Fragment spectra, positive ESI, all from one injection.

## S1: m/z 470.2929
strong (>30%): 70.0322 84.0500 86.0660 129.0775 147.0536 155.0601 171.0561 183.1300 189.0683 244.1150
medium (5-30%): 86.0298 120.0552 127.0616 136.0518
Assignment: By mass alone: 120.0552 C6H6N3+. Eluted at 2.5 min.

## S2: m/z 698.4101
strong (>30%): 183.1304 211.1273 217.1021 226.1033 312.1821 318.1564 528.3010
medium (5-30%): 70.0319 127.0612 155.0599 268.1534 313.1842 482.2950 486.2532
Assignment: No annotation. Eluted at 2.7 min.

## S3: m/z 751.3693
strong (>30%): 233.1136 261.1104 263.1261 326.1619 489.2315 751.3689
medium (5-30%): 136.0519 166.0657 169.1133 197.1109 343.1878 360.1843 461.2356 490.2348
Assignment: By mass alone: 166.0657 C12H8N+. Eluted at 3.1 min.

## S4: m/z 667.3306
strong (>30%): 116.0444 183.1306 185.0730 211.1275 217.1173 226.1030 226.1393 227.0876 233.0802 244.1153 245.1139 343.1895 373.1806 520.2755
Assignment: No confident match or formula. Eluted at 3.1 min.

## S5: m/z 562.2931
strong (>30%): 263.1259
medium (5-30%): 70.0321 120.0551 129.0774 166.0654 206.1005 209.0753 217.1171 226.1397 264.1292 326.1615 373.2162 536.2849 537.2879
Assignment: By mass alone: 166.0654 C12H8N+, 120.0551 C6H6N3+. Eluted at 3.1 min.

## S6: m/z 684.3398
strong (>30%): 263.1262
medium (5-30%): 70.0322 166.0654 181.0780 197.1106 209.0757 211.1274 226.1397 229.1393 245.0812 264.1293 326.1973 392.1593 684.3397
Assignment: By mass alone: 166.0654 C12H8N+. Eluted at 3.2 min.

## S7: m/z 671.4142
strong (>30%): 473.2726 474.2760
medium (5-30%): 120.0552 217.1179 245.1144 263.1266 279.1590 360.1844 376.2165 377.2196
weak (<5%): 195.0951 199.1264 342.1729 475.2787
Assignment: Best ion formula, uncertain: C35H55N6O7+. The call may need more than this one scan. Eluted at 3.4 min.
Peak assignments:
120.0552 C6H6N3+
217.1179 C9H17N2O4+
245.1144 C11H13N6O+
279.1590 C16H23O4+
473.2726 C20H37N6O7+

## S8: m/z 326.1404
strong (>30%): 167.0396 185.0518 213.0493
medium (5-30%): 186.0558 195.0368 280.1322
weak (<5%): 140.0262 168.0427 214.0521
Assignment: Best ion formula, uncertain: C19H20NO4+. Much of the strong signal is not assigned to this ion. Eluted at 4.0 min.

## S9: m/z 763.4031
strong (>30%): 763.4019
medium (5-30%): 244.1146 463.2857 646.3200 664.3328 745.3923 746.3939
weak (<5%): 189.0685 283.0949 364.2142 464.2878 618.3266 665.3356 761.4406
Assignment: Losses from the precursor: H2O to 745.3923. Eluted at 4.0 min.

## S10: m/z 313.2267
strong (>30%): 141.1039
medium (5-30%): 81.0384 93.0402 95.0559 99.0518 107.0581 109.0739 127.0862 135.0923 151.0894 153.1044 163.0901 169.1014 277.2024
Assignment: By mass alone: 169.1014 C13H13+, 127.0862 C6H11N2O+. Eluted at 4.1 min.

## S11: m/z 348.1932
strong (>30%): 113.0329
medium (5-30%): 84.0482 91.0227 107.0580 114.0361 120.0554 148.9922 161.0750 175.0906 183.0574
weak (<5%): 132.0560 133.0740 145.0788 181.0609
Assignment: Best ion formula, uncertain: C18H26N3O4+. Another ion of the same compound would help confirm this. Much of the strong signal is not assigned to this ion. Eluted at 4.2 min.

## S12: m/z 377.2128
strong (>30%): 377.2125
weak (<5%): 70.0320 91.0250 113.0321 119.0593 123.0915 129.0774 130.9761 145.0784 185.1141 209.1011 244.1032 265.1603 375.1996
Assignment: By mass alone: 123.0915 C7H11N2+. Eluted at 4.2 min.

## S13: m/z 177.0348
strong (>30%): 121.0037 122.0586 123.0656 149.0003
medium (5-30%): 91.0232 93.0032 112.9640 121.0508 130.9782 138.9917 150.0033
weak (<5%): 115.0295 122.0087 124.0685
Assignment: Unknown. Eluted at 4.2 min.

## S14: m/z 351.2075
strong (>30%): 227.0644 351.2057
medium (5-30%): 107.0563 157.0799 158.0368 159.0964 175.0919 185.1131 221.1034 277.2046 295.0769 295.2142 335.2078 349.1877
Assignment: Best ion formula, uncertain: C22H27N2O2+. Much of the strong signal is not assigned to this ion. Eluted at 4.3 min.

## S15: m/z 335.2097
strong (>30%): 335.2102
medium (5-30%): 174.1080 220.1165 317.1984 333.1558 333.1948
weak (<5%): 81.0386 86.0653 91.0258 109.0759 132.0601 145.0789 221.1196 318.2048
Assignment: Losses from the precursor: H2O to 317.1984. By mass alone: 109.0759 C6H9N2+. Eluted at 4.3 min.

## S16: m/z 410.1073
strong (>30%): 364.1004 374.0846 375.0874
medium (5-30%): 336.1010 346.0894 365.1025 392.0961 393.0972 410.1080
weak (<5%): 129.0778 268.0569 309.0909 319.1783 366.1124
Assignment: Losses from the precursor: H2O to 392.0961, 2 H2O to 374.0846, CH2O2 to 364.1004. Eluted at 4.4 min.

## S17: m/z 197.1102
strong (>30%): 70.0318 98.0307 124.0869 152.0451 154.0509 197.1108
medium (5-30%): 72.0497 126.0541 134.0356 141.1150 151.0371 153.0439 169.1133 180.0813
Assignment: Not annotated. Eluted at 4.4 min.

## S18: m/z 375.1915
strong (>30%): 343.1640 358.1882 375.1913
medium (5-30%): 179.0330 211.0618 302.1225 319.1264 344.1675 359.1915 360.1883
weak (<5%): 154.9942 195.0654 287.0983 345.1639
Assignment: Best ion formula, uncertain: C20H27N2O5+. Another ion of the same compound would help confirm this. Eluted at 4.6 min.
Peak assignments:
179.0330 C9H7O4+
195.0654 C10H11O4+
211.0618 C13H9NO2+•
358.1882 C20H26N2O4+•
375.1913 C20H27N2O5+ precursor

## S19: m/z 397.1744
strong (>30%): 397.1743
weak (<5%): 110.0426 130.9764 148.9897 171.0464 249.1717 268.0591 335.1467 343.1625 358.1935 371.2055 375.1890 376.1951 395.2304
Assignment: Best ion formula, uncertain: C20H26N2NaO5+. A better scan would help confirm this. Eluted at 4.6 min.

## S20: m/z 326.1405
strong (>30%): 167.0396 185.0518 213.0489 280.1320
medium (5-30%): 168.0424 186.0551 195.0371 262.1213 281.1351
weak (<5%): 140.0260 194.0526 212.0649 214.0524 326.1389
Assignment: Best ion formula, uncertain: C19H20NO4+. Much of the strong signal is not assigned to this ion. Eluted at 4.6 min.

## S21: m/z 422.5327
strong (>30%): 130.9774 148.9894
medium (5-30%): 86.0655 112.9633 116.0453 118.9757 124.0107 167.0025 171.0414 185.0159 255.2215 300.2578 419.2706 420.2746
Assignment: Likely inorganic or metal-containing ion. A better scan would help confirm this. Eluted at 4.9 min.

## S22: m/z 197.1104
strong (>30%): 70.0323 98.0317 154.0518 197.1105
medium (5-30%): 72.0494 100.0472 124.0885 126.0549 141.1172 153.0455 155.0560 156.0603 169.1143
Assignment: Losses from the precursor: CO to 169.1143. Eluted at 5.4 min.

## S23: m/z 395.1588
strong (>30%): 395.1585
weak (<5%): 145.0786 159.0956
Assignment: Best ion formula, uncertain: C20H24N2NaO5+. A better scan would help confirm this. Eluted at 5.7 min.

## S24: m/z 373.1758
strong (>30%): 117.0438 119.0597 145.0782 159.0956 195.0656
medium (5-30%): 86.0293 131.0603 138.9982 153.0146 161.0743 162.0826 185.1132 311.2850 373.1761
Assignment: Best ion formula, uncertain: C20H25N2O5+. Another ion of the same compound would help confirm this. Much of the strong signal is not assigned to this ion. Eluted at 5.7 min.

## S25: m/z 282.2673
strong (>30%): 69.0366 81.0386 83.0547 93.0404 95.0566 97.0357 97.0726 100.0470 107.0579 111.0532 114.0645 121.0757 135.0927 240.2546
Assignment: Unknown. Eluted at 6.0 min.

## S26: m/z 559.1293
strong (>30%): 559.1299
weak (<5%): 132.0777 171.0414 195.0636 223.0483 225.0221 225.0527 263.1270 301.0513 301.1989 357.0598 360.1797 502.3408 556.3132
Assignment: Best ion formula, uncertain: C26H25ClN6NaO3S+. A better scan would help confirm this. Eluted at 6.2 min.
Structure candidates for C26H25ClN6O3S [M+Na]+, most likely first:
N#CCCN(C1CCCC1)S(=O)(=O)c1ccc(Nc2ncc3c(n2)-c2ccc(Cl)cc2NC(=O)C3)cc1: 0.08
[C-]#[N+]CCN(C1CCCC1)S(=O)(=O)c1ccc(Nc2ncc3c(n2)-c2ccc(Cl)cc2NC(=O)C3)cc1: 0.03
something else: 0.89
Peak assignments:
223.0483 C11H8N2NaO2+
559.1299 C26H25ClN6NaO3S+ precursor

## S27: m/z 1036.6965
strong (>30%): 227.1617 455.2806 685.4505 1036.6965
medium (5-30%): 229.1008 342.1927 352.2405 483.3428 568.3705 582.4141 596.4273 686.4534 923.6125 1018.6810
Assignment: Best ion formula, uncertain: C53H94N7O13+. Another ion of the same compound would help confirm this. Eluted at 6.4 min.
Peak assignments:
227.1617 C9H19N6O+
229.1008 C18H13+
342.1927 C18H24N5O2+
352.2405 C24H32O2+•
923.6125 C52H83N4O10+
1018.6810 C53H92N7O12+ loss of H2O
1036.6965 C53H94N7O13+ precursor

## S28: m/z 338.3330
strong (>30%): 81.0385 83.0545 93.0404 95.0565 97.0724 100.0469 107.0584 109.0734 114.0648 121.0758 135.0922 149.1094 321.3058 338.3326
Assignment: Losses from the precursor: NH3 to 321.3058. By mass alone: 135.0922 C8H11N2+, 121.0758 C7H9N2+. Eluted at 6.8 min.

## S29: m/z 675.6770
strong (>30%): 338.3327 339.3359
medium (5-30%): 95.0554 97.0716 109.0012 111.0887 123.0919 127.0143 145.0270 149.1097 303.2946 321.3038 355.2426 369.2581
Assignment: By mass alone: 123.0919 C7H11N2+. Eluted at 6.8 min.

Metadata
Species: Micrococcus sp.
MS platform: impact HD
Setting: human skin isolate
Medium: TSB
Material: culture extract of skin isolate
Extract: SPE HLB, 100% MeOH elution
Study: Human Skin Microbiome Isolates
Keywords: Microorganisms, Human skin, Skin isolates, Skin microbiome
